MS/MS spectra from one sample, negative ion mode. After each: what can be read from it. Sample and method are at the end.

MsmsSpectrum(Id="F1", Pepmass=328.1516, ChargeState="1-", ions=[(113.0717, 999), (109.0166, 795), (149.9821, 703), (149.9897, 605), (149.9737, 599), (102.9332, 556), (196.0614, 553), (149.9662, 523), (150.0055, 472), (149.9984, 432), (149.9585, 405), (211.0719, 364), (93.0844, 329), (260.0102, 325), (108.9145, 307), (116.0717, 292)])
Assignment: Ion formula probably C14H22N3O6-. This ion alone may not settle the call. Retention 4.9 min. Collision energy 35.

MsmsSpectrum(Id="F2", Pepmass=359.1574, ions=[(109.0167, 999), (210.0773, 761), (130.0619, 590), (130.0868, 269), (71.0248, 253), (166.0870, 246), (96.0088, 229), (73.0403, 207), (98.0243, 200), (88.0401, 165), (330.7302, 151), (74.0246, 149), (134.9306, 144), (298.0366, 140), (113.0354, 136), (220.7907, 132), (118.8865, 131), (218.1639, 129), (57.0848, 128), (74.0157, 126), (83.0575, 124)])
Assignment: Ranked ion formulas (unconfirmed): C14H23N4O7-, score 0.64. Top candidate: [M-H]- of C14H24N4O7. If C14H23N4O7-: fragment formulas: 210.0773 C10H12NO4-, 166.0870 C9H12NO2-, 130.0868 C6H12NO2-, 130.0619 C4H8N3O2-, 113.0354 C4H5N2O2-, 98.0243 C4H4NO2-, 96.0088 C4H2NO2-, 88.0401 C3H6NO2-, 74.0246 C2H4NO2-, 73.0403 C2H5N2O-, 71.0248 C2H3N2O-. Retention 5.0 min. Collision energy 35.

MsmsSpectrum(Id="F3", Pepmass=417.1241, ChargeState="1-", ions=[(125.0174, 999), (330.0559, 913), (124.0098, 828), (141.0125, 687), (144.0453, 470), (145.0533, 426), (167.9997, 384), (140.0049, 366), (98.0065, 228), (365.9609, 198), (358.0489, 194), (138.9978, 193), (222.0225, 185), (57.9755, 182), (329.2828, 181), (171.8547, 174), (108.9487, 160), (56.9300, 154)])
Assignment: Losses from the precursor: C3H9N to 358.0489. Ranked ion formulas (unconfirmed): C19H21N4O5S-, score 0.85. Top candidate: [M-H]- of C19H22N4O5S. If C19H21N4O5S-: main product ions: 358.0489 C16H12N3O5S-, 222.0225 C10H8NO3S-, 144.0453 C9H6NO-, 141.0125 C5H5N2OS-, 138.9978 C5H3N2OS-, 125.0174 C5H5N2S-, 98.0065 C4H4NS-, 57.9755 CNS-. Retention 5.0 min. Collision energy 35.

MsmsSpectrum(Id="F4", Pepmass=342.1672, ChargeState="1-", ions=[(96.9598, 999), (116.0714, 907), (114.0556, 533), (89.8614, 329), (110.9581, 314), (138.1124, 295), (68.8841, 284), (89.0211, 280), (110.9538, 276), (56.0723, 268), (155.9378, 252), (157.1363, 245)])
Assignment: No annotation. Retention 5.0 min. Collision energy 35.

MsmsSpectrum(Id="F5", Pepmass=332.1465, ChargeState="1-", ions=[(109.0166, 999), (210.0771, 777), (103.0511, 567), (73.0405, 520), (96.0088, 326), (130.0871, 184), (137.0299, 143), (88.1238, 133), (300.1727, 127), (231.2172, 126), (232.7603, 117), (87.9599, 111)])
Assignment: Ion formula probably C13H22N3O7-. The call may need more than this one scan. (p = 0.59). Retention 5.1 min. Collision energy 35.
Peak formulas, by exact mass: 73.0405 C2H5N2O-; 96.0088 C4H2NO2-; 103.0511 C3H7N2O2-; 109.0166 C5H3NO2-•; 130.0871 C6H12NO2-; 210.0771 C10H12NO4- loss of C3H10N2O3

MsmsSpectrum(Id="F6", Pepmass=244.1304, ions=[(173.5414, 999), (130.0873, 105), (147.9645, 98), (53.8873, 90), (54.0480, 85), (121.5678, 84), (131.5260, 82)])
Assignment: Ion formula C10H18N3O4-; adduct and structure open. A better scan would help confirm this. Much of the strong signal is not assigned to this ion. Retention 5.2 min. Collision energy 35.

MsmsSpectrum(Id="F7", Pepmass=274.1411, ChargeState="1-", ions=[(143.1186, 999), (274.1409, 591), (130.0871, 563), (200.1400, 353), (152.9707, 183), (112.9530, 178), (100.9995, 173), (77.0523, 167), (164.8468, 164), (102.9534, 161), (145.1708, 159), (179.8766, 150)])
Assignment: Losses from the precursor: C2H2O3 to 200.1400. Ranked ion formulas (unconfirmed): C11H20N3O5-, score 0.42. Retention 5.2 min. Collision energy 35.

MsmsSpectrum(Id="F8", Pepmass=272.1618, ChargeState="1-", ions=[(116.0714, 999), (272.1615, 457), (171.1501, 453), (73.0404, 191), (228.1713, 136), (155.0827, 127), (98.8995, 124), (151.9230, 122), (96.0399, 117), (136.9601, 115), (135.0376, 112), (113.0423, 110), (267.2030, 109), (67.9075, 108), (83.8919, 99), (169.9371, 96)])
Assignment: Ion formula probably C12H22N3O4-. A better scan would help confirm this. (p = 0.70). Retention 5.3 min. Collision energy 35.
Peak formulas, by exact mass: 73.0404 C2H5N2O- loss of C10H17NO3; 116.0714 C5H10NO2- loss of C7H12N2O2; 155.0827 C7H11N2O2- loss of C5H11NO2; 171.1501 C9H19N2O- loss of C3H3NO3; 228.1713 C11H22N3O2- loss of CO2; 272.1615 C12H22N3O4- (precursor)
Ranked candidates for C12H23N3O4 [M-H]-: Gly-Val-Val, CC(C)C(NC(=O)C(NC(=O)CN)C(C)C)C(=O)O: 0.22; none of these: 0.78

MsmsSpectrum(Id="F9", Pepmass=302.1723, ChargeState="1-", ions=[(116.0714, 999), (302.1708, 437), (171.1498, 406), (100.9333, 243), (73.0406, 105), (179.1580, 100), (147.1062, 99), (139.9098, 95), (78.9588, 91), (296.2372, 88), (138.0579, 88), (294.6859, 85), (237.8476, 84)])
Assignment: Ranked ion formulas (unconfirmed): C13H24N3O5-, score 0.44. Retention 5.3 min. Collision energy 35.

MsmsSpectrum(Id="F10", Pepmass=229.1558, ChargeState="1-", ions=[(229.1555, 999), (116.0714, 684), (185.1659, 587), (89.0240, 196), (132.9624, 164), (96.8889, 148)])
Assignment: C11H21N2O3-; most likely C11H22N2O3 as [M-H]-. No structure assigned. (p = 0.90). Retention 5.4 min. Collision energy 35.
Peak formulas, by exact mass: 89.0240 C3H5O3- loss of C8H16N2; 116.0714 C5H10NO2- loss of C6H11NO; 185.1659 C10H21N2O- loss of CO2; 229.1555 C11H21N2O3- (precursor)
Ranked candidates for C11H22N2O3 [M-H]-: Leucylvaline, CC(C)CC(N)C(=O)NC(C(=O)O)C(C)C: 0.28; H-Ile-Val-OH, CCC(C)C(N)C(=O)NC(C(=O)O)C(C)C: 0.05; Valylleucine, CC(C)CC(NC(=O)C(N)C(C)C)C(=O)O: 0.03; none of these: 0.64

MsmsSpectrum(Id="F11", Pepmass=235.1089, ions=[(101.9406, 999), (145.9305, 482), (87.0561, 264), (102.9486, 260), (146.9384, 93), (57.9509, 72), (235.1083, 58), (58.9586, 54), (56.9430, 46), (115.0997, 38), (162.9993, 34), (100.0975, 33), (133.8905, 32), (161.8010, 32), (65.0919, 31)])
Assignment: Ion formula C12H15N2O3-; adduct and structure open. A better scan would help confirm this. Much of the strong signal is not assigned to this ion. Retention 5.5 min. Collision energy 35.

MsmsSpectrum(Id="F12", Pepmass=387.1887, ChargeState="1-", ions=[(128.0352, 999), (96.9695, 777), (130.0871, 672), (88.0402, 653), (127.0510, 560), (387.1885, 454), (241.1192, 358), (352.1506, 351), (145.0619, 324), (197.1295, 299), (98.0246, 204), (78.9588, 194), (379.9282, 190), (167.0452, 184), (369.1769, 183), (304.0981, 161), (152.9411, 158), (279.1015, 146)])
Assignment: Losses from the precursor: H2O to 369.1769, H2O + NH3 to 352.1506. Retention 5.5 min. Collision energy 35.

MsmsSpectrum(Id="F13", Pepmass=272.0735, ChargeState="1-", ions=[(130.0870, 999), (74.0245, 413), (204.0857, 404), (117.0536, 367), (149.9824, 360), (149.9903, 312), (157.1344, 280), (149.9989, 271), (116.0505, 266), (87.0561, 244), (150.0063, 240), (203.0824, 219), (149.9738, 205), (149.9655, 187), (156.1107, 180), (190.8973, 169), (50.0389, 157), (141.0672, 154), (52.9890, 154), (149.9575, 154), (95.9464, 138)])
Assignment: No annotation. Retention 5.5 min. Collision energy 35.

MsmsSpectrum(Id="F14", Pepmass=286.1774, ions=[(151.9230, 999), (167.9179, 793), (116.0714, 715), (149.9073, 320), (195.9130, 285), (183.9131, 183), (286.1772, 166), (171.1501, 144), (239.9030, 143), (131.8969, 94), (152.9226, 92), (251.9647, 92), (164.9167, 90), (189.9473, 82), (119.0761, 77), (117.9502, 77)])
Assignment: Likely inorganic or metal-containing ion. (p = 0.80). Retention 5.5 min. Collision energy 35.

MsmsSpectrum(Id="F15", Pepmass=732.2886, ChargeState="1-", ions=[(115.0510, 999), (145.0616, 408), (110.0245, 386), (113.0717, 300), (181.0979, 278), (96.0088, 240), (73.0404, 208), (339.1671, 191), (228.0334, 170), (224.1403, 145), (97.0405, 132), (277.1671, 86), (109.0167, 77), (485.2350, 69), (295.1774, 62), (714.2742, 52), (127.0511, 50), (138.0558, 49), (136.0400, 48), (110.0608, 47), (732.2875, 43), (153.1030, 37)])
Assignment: Ion formula probably C29H46N7O13S-. (p = 0.77). Retention 5.5 min. Collision energy 35.
Peak formulas, by exact mass: 73.0404 C2H5N2O-; 96.0088 C4H2NO2-; 97.0405 C4H5N2O-; 110.0245 C5H4NO2-; 110.0608 C6H8NO-; 113.0717 C5H9N2O-; 115.0510 C4H7N2O2-; 127.0511 C5H7N2O2-; 136.0400 C7H6NO2-; 138.0558 C7H8NO2-; 145.0616 C5H9N2O3-; 181.0979 C9H13N2O2-; 224.1403 C11H18N3O2-; 277.1671 C14H21N4O2-; 295.1774 C14H23N4O3-; 339.1671 C15H23N4O5-; 714.2742 C29H44N7O12S- loss of H2O; 732.2875 C29H46N7O13S- (precursor)

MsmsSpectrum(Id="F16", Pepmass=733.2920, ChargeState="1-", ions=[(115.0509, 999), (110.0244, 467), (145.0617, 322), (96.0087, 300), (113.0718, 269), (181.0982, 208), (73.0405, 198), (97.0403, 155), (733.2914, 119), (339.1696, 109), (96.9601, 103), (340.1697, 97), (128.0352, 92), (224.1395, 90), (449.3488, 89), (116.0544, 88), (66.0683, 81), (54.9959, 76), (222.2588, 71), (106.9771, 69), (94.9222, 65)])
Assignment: Ion formula probably C29H46N7O13S-. What was isolated is the M+1 isotope of that ion. (p = 0.76). Retention 5.6 min. Collision energy 35.

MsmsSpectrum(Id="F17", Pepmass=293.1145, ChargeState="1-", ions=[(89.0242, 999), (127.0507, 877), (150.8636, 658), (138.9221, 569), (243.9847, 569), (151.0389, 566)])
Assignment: Ion formula probably C14H17N2O5-. (p = 0.67). Retention 5.7 min. Collision energy 35.
Peak formulas, by exact mass: 89.0242 C3H5O3-; 127.0507 C5H7N2O2- loss of C9H10O3; 151.0389 C8H7O3- loss of C6H10N2O2

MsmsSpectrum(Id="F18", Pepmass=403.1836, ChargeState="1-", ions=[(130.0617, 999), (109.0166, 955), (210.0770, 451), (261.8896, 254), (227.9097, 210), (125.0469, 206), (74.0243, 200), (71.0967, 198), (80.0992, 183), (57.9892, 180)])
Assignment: Ranked ion formulas (unconfirmed): C16H27N4O8-, score 0.44. Retention 5.7 min. Collision energy 35.

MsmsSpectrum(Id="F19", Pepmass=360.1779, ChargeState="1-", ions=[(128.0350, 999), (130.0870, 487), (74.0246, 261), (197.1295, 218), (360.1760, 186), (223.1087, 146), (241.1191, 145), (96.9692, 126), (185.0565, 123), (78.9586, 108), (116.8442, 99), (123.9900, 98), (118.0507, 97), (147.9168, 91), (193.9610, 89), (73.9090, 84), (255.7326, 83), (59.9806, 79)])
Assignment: Ion formula probably C15H26N3O7-. (p = 0.51). Retention 5.8 min. Collision energy 35.
Peak formulas, by exact mass: 74.0246 C2H4NO2-; 118.0507 C4H8NO3-; 128.0350 C5H6NO3-; 130.0870 C6H12NO2-; 185.0565 C7H9N2O4- loss of C8H17NO3; 197.1295 C10H17N2O2- loss of C5H9NO5; 223.1087 C11H15N2O3- loss of C4H11NO4; 241.1191 C11H17N2O4- loss of C4H9NO3; 360.1760 C15H26N3O7- (precursor)

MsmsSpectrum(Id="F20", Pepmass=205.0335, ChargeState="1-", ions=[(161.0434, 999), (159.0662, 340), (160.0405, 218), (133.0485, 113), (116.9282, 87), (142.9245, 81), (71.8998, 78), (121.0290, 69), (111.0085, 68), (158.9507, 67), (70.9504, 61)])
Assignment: Ion formula probably C10H6NO4-. What was isolated is the M+1 isotope of that ion. Retention 5.8 min. Collision energy 35.

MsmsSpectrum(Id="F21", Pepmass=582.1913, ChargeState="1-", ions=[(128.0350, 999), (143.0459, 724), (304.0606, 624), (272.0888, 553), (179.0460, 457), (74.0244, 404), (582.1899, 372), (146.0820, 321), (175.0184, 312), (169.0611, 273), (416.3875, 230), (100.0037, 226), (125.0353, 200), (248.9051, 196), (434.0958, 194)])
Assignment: C21H36N5O10S2-; most likely C21H37N5O10S2 as [M-H]-. No structure assigned. (p = 0.72). Retention 5.8 min. Collision energy 35.
Peak formulas, by exact mass: 74.0244 C2H4NO2-; 100.0037 C3H2NO3-; 125.0353 C5H5N2O2-; 128.0350 C5H6NO3-; 143.0459 C5H7N2O3-; 146.0820 C6H12NO3-; 169.0611 C7H9N2O3-; 179.0460 C8H7N2O3-; 434.0958 C18H20N5O4S2- loss of C3H16O6; 582.1899 C21H36N5O10S2- (precursor)

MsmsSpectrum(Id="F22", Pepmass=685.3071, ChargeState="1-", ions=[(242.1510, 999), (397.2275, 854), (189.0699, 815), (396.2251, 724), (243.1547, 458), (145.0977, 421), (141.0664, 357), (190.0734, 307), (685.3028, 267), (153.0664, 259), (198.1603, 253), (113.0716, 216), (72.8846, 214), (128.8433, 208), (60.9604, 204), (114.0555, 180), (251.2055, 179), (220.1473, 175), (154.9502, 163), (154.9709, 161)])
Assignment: C29H46N7O10S-; most likely C29H47N7O10S as [M-H]-. No structure assigned. What was isolated is the M+1 isotope of that ion. (p = 0.87). Retention 6.0 min. Collision energy 35.

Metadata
Species: Homo sapiens
Mass spectrometer: Thermo Fusion Tribrid Orbitrap
Study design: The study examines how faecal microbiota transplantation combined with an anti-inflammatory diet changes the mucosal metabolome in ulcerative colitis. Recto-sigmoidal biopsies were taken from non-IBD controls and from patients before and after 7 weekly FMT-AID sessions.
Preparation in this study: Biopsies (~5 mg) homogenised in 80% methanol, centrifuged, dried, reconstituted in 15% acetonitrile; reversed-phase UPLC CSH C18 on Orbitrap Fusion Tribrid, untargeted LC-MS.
Treatment: none (non-IBD control)
Clinical group: non-IBD control
Material: colon biopsy
Sample: factor: Control
Study: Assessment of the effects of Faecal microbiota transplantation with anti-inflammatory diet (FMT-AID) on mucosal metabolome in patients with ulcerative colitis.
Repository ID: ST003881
